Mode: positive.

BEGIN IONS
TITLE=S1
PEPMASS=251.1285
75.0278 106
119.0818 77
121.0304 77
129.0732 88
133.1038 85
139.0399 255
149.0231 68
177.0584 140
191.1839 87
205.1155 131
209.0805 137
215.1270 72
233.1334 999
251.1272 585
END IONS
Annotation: Ion formula probably C14H19O4+. This spectrum alone may not be enough to confirm it. Much of the strong signal is not assigned to this ion. Eluted at 16.4 min.

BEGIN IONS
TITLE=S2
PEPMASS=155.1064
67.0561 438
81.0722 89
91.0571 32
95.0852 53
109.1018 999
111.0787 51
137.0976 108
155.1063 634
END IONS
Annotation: The ion is C9H15O2+. A better scan would help confirm this. Eluted at 16.4 min.
Peaks:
m/z 95.0852 C7H11+ (C2H4O2 lost)
m/z 109.1018 C8H13+ (CH2O2 lost)
m/z 137.0976 C9H13O+ (H2O lost)
m/z 155.1063 precursor

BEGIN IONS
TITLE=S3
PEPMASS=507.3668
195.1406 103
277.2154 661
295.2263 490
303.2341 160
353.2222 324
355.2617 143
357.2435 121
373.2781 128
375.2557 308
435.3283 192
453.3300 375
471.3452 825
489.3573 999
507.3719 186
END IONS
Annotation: Ion formula probably C30H51O6+. Eluted at 16.4 min.
Peaks:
m/z 277.2154 C18H29O2+
m/z 295.2263 C18H31O3+
m/z 303.2341 C20H31O2+
m/z 373.2781 C24H37O3+
m/z 375.2557 C23H35O4+
m/z 435.3283 C30H43O2+ (H8O4 lost)
m/z 471.3452 C30H47O4+ (2 H2O lost)
m/z 489.3573 C30H49O5+ (H2O lost)
m/z 507.3719 precursor

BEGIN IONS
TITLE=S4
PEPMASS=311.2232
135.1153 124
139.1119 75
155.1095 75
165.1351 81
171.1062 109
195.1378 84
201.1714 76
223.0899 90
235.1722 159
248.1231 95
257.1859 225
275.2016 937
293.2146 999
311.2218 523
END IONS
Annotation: C18H31O4+; most likely C18H30O4 as [M+H]+. No structure assigned. Eluted at 16.6 min.

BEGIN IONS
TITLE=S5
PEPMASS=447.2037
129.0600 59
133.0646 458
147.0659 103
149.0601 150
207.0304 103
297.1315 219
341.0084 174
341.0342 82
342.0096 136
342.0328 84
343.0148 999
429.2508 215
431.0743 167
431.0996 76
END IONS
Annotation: Ion formula probably C24H31O8+. A better scan would help confirm this. Eluted at 16.6 min.

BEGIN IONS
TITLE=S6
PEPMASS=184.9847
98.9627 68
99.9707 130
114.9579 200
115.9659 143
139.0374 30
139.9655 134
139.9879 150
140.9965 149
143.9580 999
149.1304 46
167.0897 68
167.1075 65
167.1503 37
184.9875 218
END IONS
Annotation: Reads as inorganic or metal-containing ion. Eluted at 16.6 min.

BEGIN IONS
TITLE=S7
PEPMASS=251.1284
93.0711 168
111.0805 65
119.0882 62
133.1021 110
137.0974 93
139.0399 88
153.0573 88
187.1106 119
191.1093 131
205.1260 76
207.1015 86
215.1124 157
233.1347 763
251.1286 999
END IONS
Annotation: The ion is C14H19O4+. A better scan would help confirm this. Eluted at 16.6 min.

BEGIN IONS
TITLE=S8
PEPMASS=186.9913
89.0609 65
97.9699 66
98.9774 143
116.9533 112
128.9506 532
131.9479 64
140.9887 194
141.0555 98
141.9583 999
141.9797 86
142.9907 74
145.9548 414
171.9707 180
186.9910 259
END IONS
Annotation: Reads as inorganic or metal-containing ion. Eluted at 16.6 min.

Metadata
Acquired on: TripleTOF 5600
Treatment: 5.13 M NaCl
Method: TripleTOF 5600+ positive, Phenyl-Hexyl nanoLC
Run type: medium control
Material: culture medium
Data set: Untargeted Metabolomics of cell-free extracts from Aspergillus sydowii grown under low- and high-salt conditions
Tags: untargeted metabolomics, exometabolome, aspergillus
